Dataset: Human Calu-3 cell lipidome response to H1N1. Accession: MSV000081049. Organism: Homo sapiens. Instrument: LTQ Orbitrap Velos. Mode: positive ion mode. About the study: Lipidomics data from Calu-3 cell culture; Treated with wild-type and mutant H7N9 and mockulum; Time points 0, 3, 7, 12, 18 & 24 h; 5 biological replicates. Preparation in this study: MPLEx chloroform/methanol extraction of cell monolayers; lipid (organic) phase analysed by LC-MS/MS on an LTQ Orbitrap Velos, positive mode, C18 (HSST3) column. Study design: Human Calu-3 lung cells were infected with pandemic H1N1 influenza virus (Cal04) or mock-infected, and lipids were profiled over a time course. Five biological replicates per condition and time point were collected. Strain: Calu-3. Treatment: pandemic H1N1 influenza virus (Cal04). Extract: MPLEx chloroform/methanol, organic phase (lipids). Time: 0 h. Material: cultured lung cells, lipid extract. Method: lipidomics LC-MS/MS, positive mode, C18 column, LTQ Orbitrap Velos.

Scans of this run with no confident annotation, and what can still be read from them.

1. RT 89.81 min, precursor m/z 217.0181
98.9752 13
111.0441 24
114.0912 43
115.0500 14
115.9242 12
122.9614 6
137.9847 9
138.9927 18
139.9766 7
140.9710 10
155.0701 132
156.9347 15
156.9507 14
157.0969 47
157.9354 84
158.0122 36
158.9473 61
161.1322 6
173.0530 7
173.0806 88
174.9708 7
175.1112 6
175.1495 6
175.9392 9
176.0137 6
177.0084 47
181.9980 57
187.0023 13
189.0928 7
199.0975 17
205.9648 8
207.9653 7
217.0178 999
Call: By mass alone: 111.0441 C6H7O2+. Formula: undetermined. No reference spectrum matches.

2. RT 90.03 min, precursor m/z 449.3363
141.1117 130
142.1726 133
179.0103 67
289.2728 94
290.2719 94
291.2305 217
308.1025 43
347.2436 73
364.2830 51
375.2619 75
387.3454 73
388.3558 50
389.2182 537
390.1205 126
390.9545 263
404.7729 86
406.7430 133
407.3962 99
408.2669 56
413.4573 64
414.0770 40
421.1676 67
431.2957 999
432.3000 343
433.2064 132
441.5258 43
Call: Tentative composition C26H45N2O4+. This scan alone may not settle the call.

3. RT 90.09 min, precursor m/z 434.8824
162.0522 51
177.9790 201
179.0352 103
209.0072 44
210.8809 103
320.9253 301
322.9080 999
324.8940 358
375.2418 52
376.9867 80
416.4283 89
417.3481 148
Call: Likely inorganic or metal-containing ion. This scan alone may not settle the call. Confidence 0.78.
